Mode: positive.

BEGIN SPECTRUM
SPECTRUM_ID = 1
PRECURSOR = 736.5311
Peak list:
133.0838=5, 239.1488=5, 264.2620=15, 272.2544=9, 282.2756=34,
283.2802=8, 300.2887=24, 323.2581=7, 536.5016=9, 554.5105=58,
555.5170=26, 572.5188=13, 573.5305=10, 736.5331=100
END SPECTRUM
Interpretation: A weak lead: HexCer 34:2;O3, C40H75NO9, [M+Na]+. This ion alone may not settle the call. (p = 0.66). Elutes at 10.0 min.
Peak assignments: m/z 239.1488 C10H23O6+; m/z 300.2887 C18H38NO2+; m/z 323.2581 C20H35O3+; m/z 554.5105 C34H68NO4+; m/z 736.5331 precursor

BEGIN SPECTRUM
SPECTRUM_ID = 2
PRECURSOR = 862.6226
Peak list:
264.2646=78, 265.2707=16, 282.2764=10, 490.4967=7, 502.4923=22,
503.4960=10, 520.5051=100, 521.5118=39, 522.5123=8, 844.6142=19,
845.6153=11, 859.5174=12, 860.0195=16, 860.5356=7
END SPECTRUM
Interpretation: Ion formula C46H88NO13+; adduct and structure open. A better scan would help confirm this. Elutes at 10.2 min.

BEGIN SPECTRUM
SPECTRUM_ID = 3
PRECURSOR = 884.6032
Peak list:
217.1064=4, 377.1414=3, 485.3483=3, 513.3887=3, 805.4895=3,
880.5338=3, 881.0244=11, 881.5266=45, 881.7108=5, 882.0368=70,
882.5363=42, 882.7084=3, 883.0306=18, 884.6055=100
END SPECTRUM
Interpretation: Ion formula C46H87NNaO13+; adduct and structure open. This ion alone may not settle the call. Some main peaks are unassigned, so the spectrum may be mixed. Elutes at 10.2 min.

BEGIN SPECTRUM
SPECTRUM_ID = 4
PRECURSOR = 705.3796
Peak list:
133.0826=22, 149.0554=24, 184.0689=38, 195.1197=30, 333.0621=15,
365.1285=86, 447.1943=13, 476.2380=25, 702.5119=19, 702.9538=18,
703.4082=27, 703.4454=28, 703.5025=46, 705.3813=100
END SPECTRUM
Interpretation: Tentative composition C36H58NaO12+. A better scan would help confirm this. Elutes at 9.4 min.

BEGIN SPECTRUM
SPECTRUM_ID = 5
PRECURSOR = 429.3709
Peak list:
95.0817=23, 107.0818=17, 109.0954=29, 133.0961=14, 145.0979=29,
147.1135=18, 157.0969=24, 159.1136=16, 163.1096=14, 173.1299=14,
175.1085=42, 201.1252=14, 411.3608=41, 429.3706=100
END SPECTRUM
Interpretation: Ion formula C29H49O2+; adduct and structure open. Some main peaks are unassigned, so the spectrum may be mixed. Elutes at 10.1 min.

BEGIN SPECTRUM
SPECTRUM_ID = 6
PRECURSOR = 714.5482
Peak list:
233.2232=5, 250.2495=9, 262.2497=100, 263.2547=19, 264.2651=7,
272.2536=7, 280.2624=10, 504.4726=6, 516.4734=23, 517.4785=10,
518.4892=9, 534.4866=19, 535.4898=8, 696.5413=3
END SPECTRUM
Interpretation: Ion formula C40H76NO9+; adduct and structure open. A better scan would help confirm this. Some main peaks are unassigned, so the spectrum may be mixed. Elutes at 10.0 min.

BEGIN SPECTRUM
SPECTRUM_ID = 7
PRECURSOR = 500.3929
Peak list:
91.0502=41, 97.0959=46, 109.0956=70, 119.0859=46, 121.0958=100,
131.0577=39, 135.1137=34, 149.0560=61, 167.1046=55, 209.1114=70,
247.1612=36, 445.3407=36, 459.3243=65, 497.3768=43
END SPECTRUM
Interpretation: Ion formula C28H54NO6+; adduct and structure open. A better scan would help confirm this. Elutes at 9.4 min.

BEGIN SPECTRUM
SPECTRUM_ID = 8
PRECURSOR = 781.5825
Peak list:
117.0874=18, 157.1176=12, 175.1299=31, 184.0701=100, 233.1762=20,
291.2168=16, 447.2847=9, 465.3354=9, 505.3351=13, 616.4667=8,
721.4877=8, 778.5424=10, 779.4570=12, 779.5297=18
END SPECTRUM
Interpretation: Tentative composition C44H82N2O7P+. Elutes at 9.5 min.

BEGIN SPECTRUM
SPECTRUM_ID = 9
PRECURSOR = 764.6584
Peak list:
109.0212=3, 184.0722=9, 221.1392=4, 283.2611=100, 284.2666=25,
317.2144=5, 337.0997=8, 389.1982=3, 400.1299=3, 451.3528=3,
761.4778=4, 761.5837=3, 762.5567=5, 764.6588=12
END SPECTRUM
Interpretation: Tentative composition C43H90NO9+. (p = 0.74). Elutes at 10.2 min.
Peak assignments: m/z 283.2611 C18H35O2+; m/z 764.6588 precursor
Possible structures for C43H86O9 [M+NH4]+ (probability): CCCCCCCCCCCCCCCC(=O)OCCOCCOCCOCCOCCOCCOCCOCCCCCCCCCCCCC: 0.54; not listed: 0.46

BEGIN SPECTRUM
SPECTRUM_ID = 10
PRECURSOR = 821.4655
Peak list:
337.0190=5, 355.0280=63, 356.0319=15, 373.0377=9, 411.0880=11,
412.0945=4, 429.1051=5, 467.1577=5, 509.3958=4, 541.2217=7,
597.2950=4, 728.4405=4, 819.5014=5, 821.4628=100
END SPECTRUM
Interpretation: Tentative composition C42H70NaO14+. A better scan would help confirm this. (p = 0.75). Elutes at 10.1 min.
Peak assignments: m/z 337.0190 C14H9O10+; m/z 411.0880 C16H20NaO11+; m/z 541.2217 C24H38NaO12+; m/z 821.4628 precursor

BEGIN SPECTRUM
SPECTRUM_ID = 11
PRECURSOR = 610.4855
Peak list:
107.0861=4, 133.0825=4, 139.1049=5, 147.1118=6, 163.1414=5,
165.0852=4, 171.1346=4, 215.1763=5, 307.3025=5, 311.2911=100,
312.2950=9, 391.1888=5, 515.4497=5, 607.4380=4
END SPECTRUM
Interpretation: Tentative composition C32H68NO9+. A better scan would help confirm this. Some main peaks are unassigned, so the spectrum may be mixed. Elutes at 9.4 min.

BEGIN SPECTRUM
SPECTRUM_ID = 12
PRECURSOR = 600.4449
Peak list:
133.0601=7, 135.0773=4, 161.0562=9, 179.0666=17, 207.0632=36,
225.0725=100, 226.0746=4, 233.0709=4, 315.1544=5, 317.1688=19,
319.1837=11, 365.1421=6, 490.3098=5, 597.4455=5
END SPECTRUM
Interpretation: Tentative composition C33H62NO8+. A better scan would help confirm this. Some main peaks are unassigned, so the spectrum may be mixed. Elutes at 10.2 min.

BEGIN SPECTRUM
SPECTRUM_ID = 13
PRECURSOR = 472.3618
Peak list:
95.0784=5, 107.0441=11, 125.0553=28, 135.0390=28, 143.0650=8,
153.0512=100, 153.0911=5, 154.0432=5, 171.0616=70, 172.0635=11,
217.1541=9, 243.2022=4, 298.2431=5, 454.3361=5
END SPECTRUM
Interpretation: Tentative composition C26H50NO6+. This ion alone may not settle the call. Some main peaks are unassigned, so the spectrum may be mixed. Elutes at 9.6 min.

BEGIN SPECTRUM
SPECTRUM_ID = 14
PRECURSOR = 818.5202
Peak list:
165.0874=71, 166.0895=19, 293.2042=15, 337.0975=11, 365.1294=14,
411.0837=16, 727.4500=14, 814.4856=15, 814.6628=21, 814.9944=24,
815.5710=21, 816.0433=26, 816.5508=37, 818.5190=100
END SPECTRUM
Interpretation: Tentative composition C42H76NO14+. A better scan would help confirm this. Some main peaks are unassigned, so the spectrum may be mixed. Elutes at 10.2 min.

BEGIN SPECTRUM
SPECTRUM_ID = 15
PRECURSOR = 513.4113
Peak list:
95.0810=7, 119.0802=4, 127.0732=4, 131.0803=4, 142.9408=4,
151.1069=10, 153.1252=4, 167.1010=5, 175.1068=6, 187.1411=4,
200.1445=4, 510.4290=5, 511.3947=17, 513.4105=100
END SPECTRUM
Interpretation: Small ions: 151.1069 C5H15N2O3+, 131.0803 C5H11N2O2+. Elutes at 10.0 min.

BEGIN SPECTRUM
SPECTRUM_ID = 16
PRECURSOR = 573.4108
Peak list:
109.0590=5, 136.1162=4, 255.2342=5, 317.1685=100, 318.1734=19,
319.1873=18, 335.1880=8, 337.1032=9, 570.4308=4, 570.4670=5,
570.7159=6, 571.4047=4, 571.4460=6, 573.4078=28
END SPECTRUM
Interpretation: Tentative composition C33H58NaO6+. A better scan would help confirm this. Some main peaks are unassigned, so the spectrum may be mixed. Elutes at 10.2 min.

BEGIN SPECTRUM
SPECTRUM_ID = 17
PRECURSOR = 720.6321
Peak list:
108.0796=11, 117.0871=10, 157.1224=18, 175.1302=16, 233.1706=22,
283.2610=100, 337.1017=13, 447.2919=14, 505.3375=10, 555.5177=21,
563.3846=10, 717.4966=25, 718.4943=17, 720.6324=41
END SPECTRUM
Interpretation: Tentative composition C41H86NO8+. A better scan would help confirm this. (p = 0.82). Elutes at 10.2 min.
Peak assignments: m/z 157.1224 C9H17O2+; m/z 283.2610 C18H35O2+; m/z 720.6324 precursor

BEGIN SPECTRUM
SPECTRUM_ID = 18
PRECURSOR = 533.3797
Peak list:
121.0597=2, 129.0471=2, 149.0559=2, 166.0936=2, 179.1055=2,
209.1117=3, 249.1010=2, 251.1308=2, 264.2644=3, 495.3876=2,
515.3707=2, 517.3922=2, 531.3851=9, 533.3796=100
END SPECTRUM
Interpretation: Tentative composition C30H54NaO6+. This ion alone may not settle the call. Elutes at 9.9 min.

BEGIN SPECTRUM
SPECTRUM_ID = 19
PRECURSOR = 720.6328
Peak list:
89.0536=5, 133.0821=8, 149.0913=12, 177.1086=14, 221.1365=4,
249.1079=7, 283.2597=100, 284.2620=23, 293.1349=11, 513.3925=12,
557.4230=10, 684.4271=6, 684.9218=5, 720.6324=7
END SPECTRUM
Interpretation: Tentative composition C41H86NO8+. A better scan would help confirm this. Some main peaks are unassigned, so the spectrum may be mixed. Elutes at 10.7 min.

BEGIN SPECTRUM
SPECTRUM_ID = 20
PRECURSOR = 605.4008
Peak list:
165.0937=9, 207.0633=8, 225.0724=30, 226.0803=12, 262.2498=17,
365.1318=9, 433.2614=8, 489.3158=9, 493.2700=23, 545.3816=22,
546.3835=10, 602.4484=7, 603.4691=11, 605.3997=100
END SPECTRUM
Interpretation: Tentative composition C33H58NaO8+. A better scan would help confirm this. Elutes at 10.1 min.

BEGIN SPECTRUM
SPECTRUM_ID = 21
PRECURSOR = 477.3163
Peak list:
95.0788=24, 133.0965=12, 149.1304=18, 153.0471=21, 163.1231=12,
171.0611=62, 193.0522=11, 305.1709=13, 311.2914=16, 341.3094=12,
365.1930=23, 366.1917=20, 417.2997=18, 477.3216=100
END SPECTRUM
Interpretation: Small ions: 133.0965 C5H13N2O2+. Elutes at 9.6 min.

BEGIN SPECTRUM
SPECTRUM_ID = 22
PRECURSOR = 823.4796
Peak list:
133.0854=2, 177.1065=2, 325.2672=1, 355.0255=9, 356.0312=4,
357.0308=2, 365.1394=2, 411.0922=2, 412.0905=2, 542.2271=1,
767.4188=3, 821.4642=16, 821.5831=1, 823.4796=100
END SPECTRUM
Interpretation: Tentative composition C42H72NaO14+. A better scan would help confirm this. Elutes at 10.1 min.

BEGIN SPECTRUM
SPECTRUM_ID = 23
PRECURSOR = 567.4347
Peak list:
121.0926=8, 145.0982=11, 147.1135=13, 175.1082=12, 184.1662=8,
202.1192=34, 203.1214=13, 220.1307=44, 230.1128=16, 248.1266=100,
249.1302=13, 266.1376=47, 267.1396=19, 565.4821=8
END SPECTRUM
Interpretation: No annotation. Elutes at 9.7 min.

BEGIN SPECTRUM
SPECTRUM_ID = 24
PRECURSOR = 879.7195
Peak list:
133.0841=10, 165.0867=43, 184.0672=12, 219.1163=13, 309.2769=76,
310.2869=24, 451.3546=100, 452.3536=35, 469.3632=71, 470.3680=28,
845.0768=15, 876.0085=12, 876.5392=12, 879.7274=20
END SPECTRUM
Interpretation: Tentative composition C58H96NaO4+. A better scan would help confirm this. (p = 0.85). Elutes at 10.1 min.
Peak assignments: m/z 219.1163 C17H15+; m/z 469.3632 C29H50NaO3+; m/z 879.7274 precursor

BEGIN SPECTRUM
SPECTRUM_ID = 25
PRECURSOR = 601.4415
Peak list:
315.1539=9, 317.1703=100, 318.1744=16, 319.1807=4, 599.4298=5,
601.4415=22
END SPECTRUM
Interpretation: Tentative composition C37H61O6+. A better scan would help confirm this. Some main peaks are unassigned, so the spectrum may be mixed. Elutes at 10.8 min.

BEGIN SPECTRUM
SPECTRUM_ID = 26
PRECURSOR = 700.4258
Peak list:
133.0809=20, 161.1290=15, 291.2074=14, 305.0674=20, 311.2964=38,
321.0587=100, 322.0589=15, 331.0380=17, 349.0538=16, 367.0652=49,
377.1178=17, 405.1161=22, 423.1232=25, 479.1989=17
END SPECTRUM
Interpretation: Tentative composition C36H62NO12+. A better scan would help confirm this. (p = 0.73). Elutes at 9.5 min.
Peak assignments: m/z 305.0674 C18H11NO4+•; m/z 321.0587 C15H13O8+; m/z 349.0538 C16H13O9+; m/z 367.0652 C16H15O10+; m/z 479.1989 C20H33NO12+•

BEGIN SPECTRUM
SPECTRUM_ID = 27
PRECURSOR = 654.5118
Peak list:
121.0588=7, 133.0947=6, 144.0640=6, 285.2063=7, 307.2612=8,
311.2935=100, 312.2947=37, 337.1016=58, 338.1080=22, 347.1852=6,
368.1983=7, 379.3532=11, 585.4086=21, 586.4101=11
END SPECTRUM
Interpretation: Tentative composition C34H72NO10+. Elutes at 9.4 min.

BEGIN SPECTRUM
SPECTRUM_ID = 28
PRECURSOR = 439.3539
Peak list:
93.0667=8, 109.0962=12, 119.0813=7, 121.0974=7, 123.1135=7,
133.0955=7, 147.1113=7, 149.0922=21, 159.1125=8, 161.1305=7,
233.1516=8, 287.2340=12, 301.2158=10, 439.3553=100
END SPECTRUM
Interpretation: Ion formula C30H47O2+; adduct and structure open. A better scan would help confirm this. Elutes at 9.6 min.

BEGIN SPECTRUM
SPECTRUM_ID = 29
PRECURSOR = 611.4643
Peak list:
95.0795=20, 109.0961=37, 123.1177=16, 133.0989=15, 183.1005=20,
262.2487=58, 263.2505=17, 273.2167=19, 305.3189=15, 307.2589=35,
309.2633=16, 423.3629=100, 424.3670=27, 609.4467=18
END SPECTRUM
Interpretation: Tentative composition C39H63O5+. A better scan would help confirm this. Some main peaks are unassigned, so the spectrum may be mixed. Elutes at 10.3 min.

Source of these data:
Species: Homo sapiens
Instrument: maXis
Study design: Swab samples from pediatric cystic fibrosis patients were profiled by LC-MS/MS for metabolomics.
Method: maXis LC-MS/MS
Clinical group: pediatric cystic fibrosis
Data set: Pediatric CF samples
Repository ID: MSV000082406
